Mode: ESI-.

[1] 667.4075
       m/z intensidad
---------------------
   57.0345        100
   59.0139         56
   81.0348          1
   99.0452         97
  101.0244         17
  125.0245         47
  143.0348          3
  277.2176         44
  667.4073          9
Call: C36H59O11-; most likely C36H60O11 as [M-H]-. No structure assigned. Confidence 0.73. Collision energy 27.5.
Assigned peaks: 667.4073 C36H59O11- precursor | 277.2176 C18H29O2- | 125.0245 C6H5O3- | 101.0244 C4H5O3- | 99.0452 C5H7O2- | 59.0139 C2H3O2- | 57.0345 C3H5O-

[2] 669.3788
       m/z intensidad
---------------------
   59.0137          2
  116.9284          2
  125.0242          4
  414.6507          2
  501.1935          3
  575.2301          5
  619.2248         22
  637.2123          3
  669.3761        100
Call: Fragments with one fitting formula: 125.0242 C6H5O3-, 59.0137 C2H3O2-. Collision energy 27.5.

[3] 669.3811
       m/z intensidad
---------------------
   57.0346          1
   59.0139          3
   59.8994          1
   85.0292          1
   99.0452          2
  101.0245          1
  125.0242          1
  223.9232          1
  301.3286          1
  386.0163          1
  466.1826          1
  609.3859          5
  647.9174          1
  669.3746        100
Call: Fragments with one fitting formula: 125.0242 C6H5O3-, 101.0245 C4H5O3-, 99.0452 C5H7O2-, 85.0292 C4H5O2-, 59.0139 C2H3O2-, 57.0346 C3H5O-. Formula candidates: C30H57N2O14- (67% of fragment height). Collision energy 27.5.

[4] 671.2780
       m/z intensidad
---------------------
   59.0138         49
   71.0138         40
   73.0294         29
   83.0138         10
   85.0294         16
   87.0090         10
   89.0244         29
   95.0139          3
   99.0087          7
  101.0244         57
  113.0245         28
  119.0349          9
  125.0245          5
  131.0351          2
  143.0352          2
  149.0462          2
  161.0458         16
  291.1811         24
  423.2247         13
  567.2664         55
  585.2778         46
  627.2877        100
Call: Mass differences fit CO2 to 627.2877, C3H2O3 to 585.2778. Formula candidates: C28H47O18- (100% of fragment height); C39H44O8P- (100% of fragment height). Assuming C28H47O18-: peaks explained: 627.2877 C27H47O16-, 585.2778 C25H45O15-, 567.2664 C25H43O14-, 423.2247 C19H35O10-, 291.1811 C14H27O6-, 161.0458 C6H9O5-, 125.0245 C6H5O3-, 119.0349 C4H7O4-, 113.0245 C5H5O3-, 101.0244 C4H5O3-, 99.0087 C4H3O3-, 89.0244 C3H5O3-, 87.0090 C3H3O3-, 85.0294 C4H5O2-, 83.0138 C4H3O2-, 73.0294 C3H5O2-, 71.0138 C3H3O2-, 59.0138 C2H3O2-. Collision energy 27.5.

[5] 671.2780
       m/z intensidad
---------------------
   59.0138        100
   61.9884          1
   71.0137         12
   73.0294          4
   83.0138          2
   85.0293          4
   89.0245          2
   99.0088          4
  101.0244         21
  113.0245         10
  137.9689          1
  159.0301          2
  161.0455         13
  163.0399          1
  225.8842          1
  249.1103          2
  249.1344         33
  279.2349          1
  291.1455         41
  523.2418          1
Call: Fragments with one fitting formula: 113.0245 C5H5O3-, 101.0244 C4H5O3-, 71.0137 C3H3O2-, 59.0138 C2H3O2-. Formula candidates: C29H43N4O14- (94% of fragment height). Collision energy 27.5.

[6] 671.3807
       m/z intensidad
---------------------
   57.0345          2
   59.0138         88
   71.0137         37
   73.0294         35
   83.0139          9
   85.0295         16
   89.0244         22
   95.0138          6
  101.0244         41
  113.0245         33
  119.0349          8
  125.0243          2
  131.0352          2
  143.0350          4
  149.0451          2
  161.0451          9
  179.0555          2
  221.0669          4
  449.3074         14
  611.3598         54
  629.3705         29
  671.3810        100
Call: Best ion formula, uncertain: C38H55O10-. Confidence 0.81. Collision energy 27.5.
Assigned peaks: 671.3810 C38H55O10- precursor | 629.3705 C36H53O9- (C2H2O lost) | 611.3598 C36H51O8- (C2H4O2 lost) | 449.3074 C30H41O3- | 221.0669 C8H13O7- | 161.0451 C6H9O5- | 143.0350 C6H7O4- | 119.0349 C4H7O4- | 113.0245 C5H5O3- | 101.0244 C4H5O3- | 95.0138 C5H3O2- | 89.0244 C3H5O3- | 85.0295 C4H5O2- | 83.0139 C4H3O2- | 73.0294 C3H5O2- | 71.0137 C3H3O2- | 59.0138 C2H3O2-

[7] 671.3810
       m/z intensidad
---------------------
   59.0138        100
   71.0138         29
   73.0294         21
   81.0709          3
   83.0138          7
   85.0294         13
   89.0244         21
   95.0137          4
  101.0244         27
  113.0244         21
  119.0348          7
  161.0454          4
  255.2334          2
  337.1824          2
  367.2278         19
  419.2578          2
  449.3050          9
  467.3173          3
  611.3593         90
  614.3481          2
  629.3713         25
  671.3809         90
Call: Best ion formula, uncertain: C38H55O10-. Confidence 0.81. Collision energy 27.5.
Assigned peaks: 671.3809 C38H55O10- precursor | 629.3713 C36H53O9- (C2H2O lost) | 611.3593 C36H51O8- (C2H4O2 lost) | 367.2278 C24H31O3- | 161.0454 C6H9O5- | 119.0348 C4H7O4- | 113.0244 C5H5O3- | 101.0244 C4H5O3- | 95.0137 C5H3O2- | 89.0244 C3H5O3- | 85.0294 C4H5O2- | 83.0138 C4H3O2- | 73.0294 C3H5O2- | 71.0138 C3H3O2- | 59.0138 C2H3O2-

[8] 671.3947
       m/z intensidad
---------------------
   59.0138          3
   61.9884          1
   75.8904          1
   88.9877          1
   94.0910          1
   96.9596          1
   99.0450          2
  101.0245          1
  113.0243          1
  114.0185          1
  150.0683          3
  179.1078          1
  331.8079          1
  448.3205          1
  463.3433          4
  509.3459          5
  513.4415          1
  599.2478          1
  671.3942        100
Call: Fragments with one fitting formula: 113.0243 C5H5O3-, 101.0245 C4H5O3-, 99.0450 C5H7O2-, 59.0138 C2H3O2-. Collision energy 27.5.

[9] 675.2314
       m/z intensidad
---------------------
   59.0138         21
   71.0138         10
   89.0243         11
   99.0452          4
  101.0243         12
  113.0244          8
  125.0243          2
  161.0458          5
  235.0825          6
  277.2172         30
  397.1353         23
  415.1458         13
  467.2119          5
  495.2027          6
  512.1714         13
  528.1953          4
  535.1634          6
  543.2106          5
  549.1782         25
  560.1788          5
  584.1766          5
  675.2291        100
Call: Fragments with one fitting formula: 161.0458 C6H9O5-, 125.0243 C6H5O3-, 113.0244 C5H5O3-, 101.0243 C4H5O3-, 99.0452 C5H7O2-, 89.0243 C3H5O3-, 71.0138 C3H3O2-, 59.0138 C2H3O2-. Collision energy 27.5.

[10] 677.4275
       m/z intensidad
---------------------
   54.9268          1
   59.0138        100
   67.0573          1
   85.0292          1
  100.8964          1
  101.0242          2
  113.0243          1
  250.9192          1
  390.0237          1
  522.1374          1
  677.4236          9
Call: Best ion formula, uncertain: C38H61O10-. Confidence 0.67. Collision energy 27.5.
Assigned peaks: 677.4236 C38H61O10- precursor | 59.0138 C2H3O2-

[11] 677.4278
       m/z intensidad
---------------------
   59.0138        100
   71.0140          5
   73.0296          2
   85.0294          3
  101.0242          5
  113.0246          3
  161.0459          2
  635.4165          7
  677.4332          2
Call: Best ion formula, uncertain: C38H61O10-. Confidence 0.67. Collision energy 27.5.
Assigned peaks: 677.4332 C38H61O10- precursor | 635.4165 C36H59O9- (C2H2O lost) | 101.0242 C4H5O3- | 71.0140 C3H3O2- | 59.0138 C2H3O2-

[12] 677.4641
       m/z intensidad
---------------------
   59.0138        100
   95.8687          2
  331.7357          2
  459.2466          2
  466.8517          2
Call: Best ion formula, uncertain: C39H65O9-. Confidence 0.52. Collision energy 27.5.
Assigned peaks: 59.0138 C2H3O2-

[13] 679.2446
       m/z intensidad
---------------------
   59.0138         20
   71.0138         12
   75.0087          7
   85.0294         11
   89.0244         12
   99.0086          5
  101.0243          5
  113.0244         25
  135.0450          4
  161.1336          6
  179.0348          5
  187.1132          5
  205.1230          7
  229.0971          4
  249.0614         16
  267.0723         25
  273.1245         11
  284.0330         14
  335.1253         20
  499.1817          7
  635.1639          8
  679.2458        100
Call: Mass differences fit C6H12O6 to 499.1817. Fragments with one fitting formula: 161.1336 C12H17-, 113.0244 C5H5O3-, 101.0243 C4H5O3-, 99.0086 C4H3O3-, 89.0244 C3H5O3-, 85.0294 C4H5O2-, 75.0087 C2H3O3-, 71.0138 C3H3O2-, 59.0138 C2H3O2-. Collision energy 27.5.

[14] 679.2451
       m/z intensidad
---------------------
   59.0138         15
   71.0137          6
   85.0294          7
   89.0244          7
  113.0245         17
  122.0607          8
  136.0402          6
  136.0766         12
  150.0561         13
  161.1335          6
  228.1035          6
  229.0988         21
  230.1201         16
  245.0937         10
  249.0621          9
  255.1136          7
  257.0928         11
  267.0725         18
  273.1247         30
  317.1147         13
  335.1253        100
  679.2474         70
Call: Fragments with one fitting formula: 161.1335 C12H17-, 136.0766 C8H10NO-, 113.0245 C5H5O3-, 89.0244 C3H5O3-, 85.0294 C4H5O2-, 71.0137 C3H3O2-, 59.0138 C2H3O2-. Collision energy 27.5.

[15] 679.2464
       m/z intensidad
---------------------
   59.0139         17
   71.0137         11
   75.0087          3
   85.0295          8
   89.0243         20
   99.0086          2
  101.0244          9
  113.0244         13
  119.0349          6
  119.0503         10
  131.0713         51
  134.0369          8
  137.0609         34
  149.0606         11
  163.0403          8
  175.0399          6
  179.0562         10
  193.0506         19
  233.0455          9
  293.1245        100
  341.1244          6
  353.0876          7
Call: Formula candidates: C29H43O18- (96% of fragment height). Assuming C29H43O18-: assigned ions: 353.0876 C16H17O9-, 341.1244 C16H21O8-, 293.1245 C12H21O8-, 233.0455 C12H9O5-, 193.0506 C10H9O4-, 179.0562 C6H11O6-, 175.0399 C10H7O3-, 163.0403 C9H7O3-, 149.0606 C9H9O2-, 137.0609 C8H9O2-, 131.0713 C6H11O3-, 119.0503 C8H7O-, 119.0349 C4H7O4-, 113.0244 C5H5O3-, 101.0244 C4H5O3-, 89.0243 C3H5O3-, 85.0295 C4H5O2-, 71.0137 C3H3O2-, 59.0139 C2H3O2-. Collision energy 27.5.

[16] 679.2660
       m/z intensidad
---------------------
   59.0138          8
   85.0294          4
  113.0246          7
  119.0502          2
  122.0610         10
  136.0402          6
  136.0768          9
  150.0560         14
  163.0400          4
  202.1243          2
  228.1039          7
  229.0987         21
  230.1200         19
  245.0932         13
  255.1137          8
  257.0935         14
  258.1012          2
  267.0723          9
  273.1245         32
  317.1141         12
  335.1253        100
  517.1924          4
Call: Fragments with one fitting formula: 136.0768 C8H10NO-, 122.0610 C7H8NO-, 113.0246 C5H5O3-, 59.0138 C2H3O2-. Formula candidates: C39H39N2O9- (94% of fragment height). Collision energy 27.5.

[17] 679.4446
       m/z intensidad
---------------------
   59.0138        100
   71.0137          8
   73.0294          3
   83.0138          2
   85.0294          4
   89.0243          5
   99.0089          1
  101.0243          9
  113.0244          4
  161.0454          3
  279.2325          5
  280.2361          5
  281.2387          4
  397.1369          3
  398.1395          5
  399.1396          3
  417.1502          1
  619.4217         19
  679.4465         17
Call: Best ion formula, uncertain: C38H63O10-. Confidence 0.66. Collision energy 27.5.
Assigned peaks: 679.4465 C38H63O10- precursor | 619.4217 C36H59O8- (C2H4O2 lost) | 279.2325 C18H31O2- | 113.0244 C5H5O3- | 101.0243 C4H5O3- | 89.0243 C3H5O3- | 85.0294 C4H5O2- | 71.0137 C3H3O2- | 59.0138 C2H3O2-

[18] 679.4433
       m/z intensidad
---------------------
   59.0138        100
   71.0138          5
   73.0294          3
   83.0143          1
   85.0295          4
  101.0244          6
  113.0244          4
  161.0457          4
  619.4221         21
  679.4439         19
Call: Best ion formula, uncertain: C38H63O10-. Confidence 0.66. Collision energy 27.5.
Assigned peaks: 679.4439 C38H63O10- precursor | 619.4221 C36H59O8- (C2H4O2 lost) | 113.0244 C5H5O3- | 101.0244 C4H5O3- | 71.0138 C3H3O2- | 59.0138 C2H3O2-

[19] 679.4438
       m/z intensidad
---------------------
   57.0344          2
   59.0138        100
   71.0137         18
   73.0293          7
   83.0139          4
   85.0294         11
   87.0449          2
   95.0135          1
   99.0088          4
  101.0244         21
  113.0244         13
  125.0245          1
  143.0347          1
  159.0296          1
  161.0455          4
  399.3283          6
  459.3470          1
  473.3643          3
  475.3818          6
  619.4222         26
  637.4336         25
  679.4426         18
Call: Best ion formula, uncertain: C38H63O10-. Confidence 0.66. Collision energy 27.5.
Assigned peaks: 679.4426 C38H63O10- precursor | 637.4336 C36H61O9- (C2H2O lost) | 619.4222 C36H59O8- (C2H4O2 lost) | 475.3818 C30H51O4- | 399.3283 C27H43O2- | 113.0244 C5H5O3- | 101.0244 C4H5O3- | 85.0294 C4H5O2- | 73.0293 C3H5O2- | 71.0137 C3H3O2- | 59.0138 C2H3O2-

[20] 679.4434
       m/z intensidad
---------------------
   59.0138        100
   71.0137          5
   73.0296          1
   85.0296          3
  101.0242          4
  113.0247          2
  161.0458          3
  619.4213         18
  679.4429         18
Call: Best ion formula, uncertain: C38H63O10-. Confidence 0.66. Collision energy 27.5.
Assigned peaks: 679.4429 C38H63O10- precursor | 619.4213 C36H59O8- (C2H4O2 lost) | 101.0242 C4H5O3- | 71.0137 C3H3O2- | 59.0138 C2H3O2-

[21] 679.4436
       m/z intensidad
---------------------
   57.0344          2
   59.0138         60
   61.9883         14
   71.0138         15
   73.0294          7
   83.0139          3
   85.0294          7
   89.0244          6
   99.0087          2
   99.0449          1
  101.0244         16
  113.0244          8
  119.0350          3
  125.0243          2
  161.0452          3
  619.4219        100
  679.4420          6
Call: Best ion formula, uncertain: C38H63O10-. Confidence 0.66. Collision energy 27.5.
Assigned peaks: 679.4420 C38H63O10- precursor | 619.4219 C36H59O8- (C2H4O2 lost) | 113.0244 C5H5O3- | 101.0244 C4H5O3- | 89.0244 C3H5O3- | 85.0294 C4H5O2- | 73.0294 C3H5O2- | 71.0138 C3H3O2- | 59.0138 C2H3O2-

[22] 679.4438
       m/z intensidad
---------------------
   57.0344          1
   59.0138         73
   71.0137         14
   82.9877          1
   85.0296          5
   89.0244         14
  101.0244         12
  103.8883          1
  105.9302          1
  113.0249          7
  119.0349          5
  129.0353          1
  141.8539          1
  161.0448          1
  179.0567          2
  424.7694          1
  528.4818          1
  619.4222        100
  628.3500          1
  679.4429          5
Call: Best ion formula, uncertain: C38H63O10-. Confidence 0.66. Collision energy 27.5.
Assigned peaks: 679.4429 C38H63O10- precursor | 619.4222 C36H59O8- (C2H4O2 lost) | 119.0349 C4H7O4- | 113.0249 C5H5O3- | 101.0244 C4H5O3- | 89.0244 C3H5O3- | 85.0296 C4H5O2- | 71.0137 C3H3O2- | 59.0138 C2H3O2-

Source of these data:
Species named by the depositors: Astragalus membranaceus
Instrument: Q Exactive
Study: Reference metabolome of Astragalus membranaceus, several tissues, redundant spectra removed
